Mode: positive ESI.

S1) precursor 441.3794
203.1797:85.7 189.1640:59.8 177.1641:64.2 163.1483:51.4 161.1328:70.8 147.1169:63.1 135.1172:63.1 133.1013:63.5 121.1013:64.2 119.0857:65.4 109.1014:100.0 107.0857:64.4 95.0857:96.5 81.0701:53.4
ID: Tentative formulas, best first: C24H49N4O3+ 0.80. Top candidate: [M+H]+ of C24H48N4O3. Low-mass fragments fit 161.1328 C12H17+, 109.1014 C8H13+, 95.0857 C7H11+. It comes off at 284 s.

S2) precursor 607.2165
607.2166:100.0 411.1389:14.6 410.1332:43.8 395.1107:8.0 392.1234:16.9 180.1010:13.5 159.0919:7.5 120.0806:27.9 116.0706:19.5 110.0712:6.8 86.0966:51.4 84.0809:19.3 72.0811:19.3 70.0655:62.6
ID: Low-mass fragments fit 116.0706 C5H10NO2+, 86.0966 C5H12N+, 70.0655 C4H8N+. Commonly read as 86.0966 (leucine or isoleucine immonium), 70.0655 (proline immonium), though other structures fit. It comes off at 195 s.

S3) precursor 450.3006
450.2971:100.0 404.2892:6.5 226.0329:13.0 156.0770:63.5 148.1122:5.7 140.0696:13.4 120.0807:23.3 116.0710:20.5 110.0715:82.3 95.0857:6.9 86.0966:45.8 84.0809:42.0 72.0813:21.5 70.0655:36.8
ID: Low-mass fragments fit 86.0966 C5H12N+, 84.0809 C5H10N+, 70.0655 C4H8N+. Commonly read as 86.0966 (leucine or isoleucine immonium), 84.0809 (lysine or pipecolate immonium), 70.0655 (proline immonium), though other structures fit. It comes off at 193 s.

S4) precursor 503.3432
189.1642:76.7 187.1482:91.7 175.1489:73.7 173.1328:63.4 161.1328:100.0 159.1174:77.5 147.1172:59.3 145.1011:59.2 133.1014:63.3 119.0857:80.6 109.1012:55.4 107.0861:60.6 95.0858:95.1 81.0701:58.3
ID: Low-mass fragments fit 161.1328 C12H17+, 119.0857 C9H11+, 95.0858 C7H11+. It comes off at 257 s.

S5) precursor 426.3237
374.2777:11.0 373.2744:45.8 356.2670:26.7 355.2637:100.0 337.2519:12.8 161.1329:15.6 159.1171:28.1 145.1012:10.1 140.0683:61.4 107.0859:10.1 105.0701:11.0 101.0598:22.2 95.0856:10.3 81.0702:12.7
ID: [M+NH4]+ of C24H40O5; best candidate, uncertain: Muricholic acid, CC(CCC(=O)O)C1CCC2C3C(O)C(O)C4CC(O)CCC4(C)C3CCC12C. Likely class: Steroids and steroid derivatives. This scan alone may not settle the call. Confidence 0.68. It comes off at 245 s.
Possible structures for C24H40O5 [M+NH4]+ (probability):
- Muricholic acid, CC(CCC(=O)O)C1CCC2C3C(O)C(O)C4CC(O)CCC4(C)C3CCC12C: 68%
- CC(CCC(=O)O)C1CCC2C3C(O)CC4CC(O)CCC4(C)C3C(O)CC12C: 4%
- not listed: 28%

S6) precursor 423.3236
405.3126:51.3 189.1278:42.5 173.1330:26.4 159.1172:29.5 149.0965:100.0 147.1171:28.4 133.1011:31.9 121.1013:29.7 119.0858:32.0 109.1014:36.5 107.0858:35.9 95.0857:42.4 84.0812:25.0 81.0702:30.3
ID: Tentative formulas, best first: C24H43N2O4+ 0.81. Top candidate: [M+H]+ of C24H42N2O4. Losses from the precursor: H2O to 405.3126. Low-mass fragments fit 109.1014 C8H13+, 107.0858 C8H11+, 95.0857 C7H11+. It comes off at 293 s.

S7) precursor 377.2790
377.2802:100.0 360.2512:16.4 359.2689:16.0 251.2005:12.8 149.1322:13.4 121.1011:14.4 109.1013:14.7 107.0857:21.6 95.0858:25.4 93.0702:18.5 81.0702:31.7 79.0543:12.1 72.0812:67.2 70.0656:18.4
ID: Ion formula probably C22H37N2O3+. Confidence 0.72. It comes off at 215 s.

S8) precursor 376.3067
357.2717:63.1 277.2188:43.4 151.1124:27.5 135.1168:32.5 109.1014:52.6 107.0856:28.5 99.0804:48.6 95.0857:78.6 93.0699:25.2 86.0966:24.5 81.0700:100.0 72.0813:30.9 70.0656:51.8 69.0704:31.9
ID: Ion formula probably C20H42NO5+. Confidence 0.69. It comes off at 230 s.

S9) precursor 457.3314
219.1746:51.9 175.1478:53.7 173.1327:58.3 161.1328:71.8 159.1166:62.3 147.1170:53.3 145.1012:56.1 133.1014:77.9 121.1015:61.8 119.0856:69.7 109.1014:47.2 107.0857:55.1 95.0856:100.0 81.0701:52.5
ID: Low-mass fragments fit 161.1328 C12H17+, 133.1014 C10H13+, 95.0856 C7H11+. It comes off at 247 s.

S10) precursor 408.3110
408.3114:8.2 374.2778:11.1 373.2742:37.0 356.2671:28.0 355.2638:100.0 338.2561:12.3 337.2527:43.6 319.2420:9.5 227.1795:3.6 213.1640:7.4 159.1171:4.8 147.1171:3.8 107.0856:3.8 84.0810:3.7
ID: [M+NH4]+ of C24H38O4; a weak lead is 7alpha-hydroxy-3-oxo-5beta-cholan-24-oate, CC(CCC(=O)O)C1CCC2C3C(O)CC4CC(=O)CCC4(C)C3CCC12C or something close to it. Confidence 0.68. It comes off at 299 s.
Possible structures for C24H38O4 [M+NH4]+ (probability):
- 7alpha-hydroxy-3-oxo-5beta-cholan-24-oate, CC(CCC(=O)O)C1CCC2C3C(O)CC4CC(=O)CCC4(C)C3CCC12C: 41%
- 12alpha-hydroxy-3-oxo-5beta-cholan-24-oate, CC(CCC(=O)O)C1CCC2C3CCC4CC(=O)CCC4(C)C3CC(O)C12C: 24%
- 3beta-Hydroxy-11-oxo-5beta-cholan-24-oic Acid, CC(CCC(=O)O)C1CCC2C3CCC4CC(O)CCC4(C)C3C(=O)CC12C: 6%
- CC(CCC(=O)O)C1CCC2C3CC(=O)C4CC(O)CCC4(C)C3CCC12C: 5%
- not listed: 24%

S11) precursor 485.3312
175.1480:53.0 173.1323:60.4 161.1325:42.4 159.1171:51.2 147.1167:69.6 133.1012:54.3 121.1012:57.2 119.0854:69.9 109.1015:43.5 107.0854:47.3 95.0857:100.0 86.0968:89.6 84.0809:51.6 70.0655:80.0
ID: Low-mass fragments fit 95.0857 C7H11+, 86.0968 C5H12N+, 70.0655 C4H8N+. Commonly read as 86.0968 (leucine or isoleucine immonium), 70.0655 (proline immonium), though other structures fit. It comes off at 209 s.

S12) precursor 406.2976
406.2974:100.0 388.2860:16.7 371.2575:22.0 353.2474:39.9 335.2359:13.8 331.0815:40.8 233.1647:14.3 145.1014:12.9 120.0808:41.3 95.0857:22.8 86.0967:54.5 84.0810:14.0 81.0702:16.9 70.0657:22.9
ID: Ion formula probably C24H40NO4+. This ion alone may not settle the call. Confidence 0.58. It comes off at 204 s.

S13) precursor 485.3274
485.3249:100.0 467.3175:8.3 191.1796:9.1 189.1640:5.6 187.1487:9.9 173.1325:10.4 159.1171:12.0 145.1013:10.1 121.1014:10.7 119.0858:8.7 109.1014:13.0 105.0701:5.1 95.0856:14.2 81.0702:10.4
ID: Losses from the precursor: H2O to 467.3175. Low-mass fragments fit 159.1171 C12H15+, 109.1014 C8H13+, 95.0856 C7H11+. It comes off at 249 s.

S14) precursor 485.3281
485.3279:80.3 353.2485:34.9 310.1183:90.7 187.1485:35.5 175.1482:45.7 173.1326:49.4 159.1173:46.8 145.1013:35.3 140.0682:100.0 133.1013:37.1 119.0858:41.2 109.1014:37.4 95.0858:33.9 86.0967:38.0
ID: Low-mass fragments fit 173.1326 C13H17+, 159.1173 C12H15+, 119.0858 C9H11+. It comes off at 223 s.

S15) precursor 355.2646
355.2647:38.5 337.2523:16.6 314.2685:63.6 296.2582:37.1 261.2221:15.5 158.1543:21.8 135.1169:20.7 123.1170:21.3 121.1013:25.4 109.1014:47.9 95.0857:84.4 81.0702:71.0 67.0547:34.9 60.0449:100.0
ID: Ion formula probably C24H35O2+. Confidence 0.72. It comes off at 279 s.

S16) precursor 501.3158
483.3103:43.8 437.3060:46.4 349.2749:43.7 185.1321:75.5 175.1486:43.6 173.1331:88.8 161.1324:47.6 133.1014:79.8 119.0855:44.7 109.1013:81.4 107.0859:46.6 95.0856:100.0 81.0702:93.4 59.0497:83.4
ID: Tentative formulas, best first: C25H45N2O8+ 0.12. Low-mass fragments fit 173.1331 C13H17+, 95.0856 C7H11+, 81.0702 C6H9+. It comes off at 295 s.

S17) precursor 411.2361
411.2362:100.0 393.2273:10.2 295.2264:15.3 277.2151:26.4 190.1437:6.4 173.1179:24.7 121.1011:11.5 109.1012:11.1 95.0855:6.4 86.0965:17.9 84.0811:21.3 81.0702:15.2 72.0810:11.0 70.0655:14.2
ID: Losses from the precursor: H2O to 393.2273. Low-mass fragments fit 86.0965 C5H12N+, 84.0811 C5H10N+, 81.0702 C6H9+. Commonly read as 86.0965 (leucine or isoleucine immonium), 84.0811 (lysine or pipecolate immonium), though other structures fit. It comes off at 212 s.

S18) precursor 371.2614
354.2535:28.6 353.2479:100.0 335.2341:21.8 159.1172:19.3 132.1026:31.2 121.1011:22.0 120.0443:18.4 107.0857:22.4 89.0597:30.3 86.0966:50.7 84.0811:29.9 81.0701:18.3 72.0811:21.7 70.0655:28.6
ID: Low-mass fragments fit 132.1026 C6H14NO2+, 89.0597 C4H9O2+, 86.0966 C5H12N+. Commonly read as 89.0597 (polyethylene glycol unit), 86.0966 (leucine or isoleucine immonium), though other structures fit. It comes off at 203 s.

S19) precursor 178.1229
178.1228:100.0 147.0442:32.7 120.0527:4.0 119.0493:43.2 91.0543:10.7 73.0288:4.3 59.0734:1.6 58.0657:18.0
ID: Likely formula C11H16NO ([M]+, ion C11H16NO+). Confidence 0.73. It comes off at 200 s.
Possible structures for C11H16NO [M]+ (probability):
- (2-formylphenyl)methyl-trimethylazanium, C[N+](C)(C)Cc1ccccc1C=O: 16%
- trimethyl(phenacyl)azanium, C[N+](C)(C)CC(=O)c1ccccc1: 16%
- (3-formylphenyl)methyl-trimethylazanium, C[N+](C)(C)Cc1cccc(C=O)c1: 11%
- not listed: 57%

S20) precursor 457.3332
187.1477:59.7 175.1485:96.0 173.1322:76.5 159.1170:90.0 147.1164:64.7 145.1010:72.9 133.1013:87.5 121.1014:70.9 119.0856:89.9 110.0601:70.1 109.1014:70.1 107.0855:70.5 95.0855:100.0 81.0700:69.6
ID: Low-mass fragments fit 159.1170 C12H15+, 119.0856 C9H11+, 95.0855 C7H11+. It comes off at 234 s.

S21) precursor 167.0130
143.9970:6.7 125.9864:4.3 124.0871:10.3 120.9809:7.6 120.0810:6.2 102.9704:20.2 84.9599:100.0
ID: Likely inorganic or metal-containing ion. Confidence 0.80. It comes off at 243 s.

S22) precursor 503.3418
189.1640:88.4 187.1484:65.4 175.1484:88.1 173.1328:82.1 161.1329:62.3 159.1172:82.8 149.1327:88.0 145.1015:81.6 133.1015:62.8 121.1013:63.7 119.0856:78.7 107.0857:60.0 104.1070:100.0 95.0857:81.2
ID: Low-mass fragments fit 159.1172 C12H15+, 149.1327 C11H17+, 104.1070 C5H14NO+. Commonly read as 104.1070 (choline), though other structures fit. It comes off at 223 s.

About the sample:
Species: Mus musculus
Acquired on: Q Exactive
Study design: Male C57BL/6N mice were exposed to five days of sleep disruption followed by recovery sleep, and fecal metabolomes were compared with control mice at baseline and at days 2 and 4 of recovery. The study asks whether sleep disruption changes the fecal metabolome and microbiome.
Method: C18 UHPLC, Q Exactive, positive mode
Material: feces
Strain: C57BL/6N
Study: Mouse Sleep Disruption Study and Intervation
Tags: Sleep Disruption
